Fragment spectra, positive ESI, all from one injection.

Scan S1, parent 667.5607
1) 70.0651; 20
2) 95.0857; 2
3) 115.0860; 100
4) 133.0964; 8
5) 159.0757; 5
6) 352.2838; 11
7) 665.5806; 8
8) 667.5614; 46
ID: Tentative composition C39H75N2O6+. RT = 22.7 min.
Peak formulas, by exact mass: 70.0651 = C4H8N+ | 115.0860 = C5H11N2O+ | 133.0964 = C5H13N2O2+ | 159.0757 = C6H11N2O3+ | 352.2838 = C21H38NO3+ | 667.5614 = precursor

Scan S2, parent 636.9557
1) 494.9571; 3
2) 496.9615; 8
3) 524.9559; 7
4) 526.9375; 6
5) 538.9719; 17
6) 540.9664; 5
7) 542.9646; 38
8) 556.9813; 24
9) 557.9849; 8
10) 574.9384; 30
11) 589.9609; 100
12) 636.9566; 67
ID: Reads as inorganic or metal-containing ion. RT = 12.5 min

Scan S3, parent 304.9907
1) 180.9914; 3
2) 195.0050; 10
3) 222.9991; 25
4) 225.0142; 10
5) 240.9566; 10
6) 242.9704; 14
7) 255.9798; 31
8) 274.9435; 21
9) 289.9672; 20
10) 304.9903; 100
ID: Ranked ion formulas (unconfirmed): C9H9N2O6S2+, score 0.24. RT = 7.0 min

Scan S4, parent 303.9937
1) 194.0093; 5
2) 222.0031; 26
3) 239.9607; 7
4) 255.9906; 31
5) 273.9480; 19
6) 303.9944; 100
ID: Ranked ion formulas (unconfirmed): C10H10NO6S2+, score 0.64. Top candidate: [M+H]+ of C10H9NO6S2. Mass differences fit CH4S to 255.9906. RT = 10.8 min

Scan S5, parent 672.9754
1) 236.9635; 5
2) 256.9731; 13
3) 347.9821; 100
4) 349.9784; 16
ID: Reads as inorganic or metal-containing ion. RT = 5.3 min

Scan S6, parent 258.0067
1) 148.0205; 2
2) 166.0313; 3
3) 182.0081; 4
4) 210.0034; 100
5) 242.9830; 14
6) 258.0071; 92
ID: Tentative composition C10H12NOS3+. RT = 9.7 min.
Possible structures for C10H11NOS3 [M+H]+ (probability): CSc1cc(O)c(SC)c2sc(C)nc12 (in silico) 0.13 | none of these 0.87
Peak formulas, by exact mass: 210.0034 = C9H8NOS2+ loss of CH4S | 258.0071 = precursor

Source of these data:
Organism: Burkholderia cenocepacia
Instrument: impact II
Medium: LB
Dose: 30 uM
Extract: ethyl acetate liquid-liquid
Strain: J2315
Time: 48 h
Dataset: Burkholderia trimethoprim SCFM2vsLB
